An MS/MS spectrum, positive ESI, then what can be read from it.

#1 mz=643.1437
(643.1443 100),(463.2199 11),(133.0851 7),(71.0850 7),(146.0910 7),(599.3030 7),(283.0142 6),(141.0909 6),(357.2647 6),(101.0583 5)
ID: Not annotated. Eluted at 15.9 min.

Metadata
Source: Mus musculus
Mass spectrometer: 6545 Q-TOF LC/MS
Run details: material: bronchoalveolar lavage fluid; extract: chloroform-methanol-water (1:3:1); treatment: IL-10 engineered extracellular vesicles; latitude and longitude as deposited: 40.00 N, 83.02 W; health: ARDS (acute respiratory distress syndrome)
Title: Untargeted metabolomics of mice BALF (treatment of ARDS with EVs)
Tags: BALF, Mouse, ARDS, Lung inflammation, Extracellular vesicles
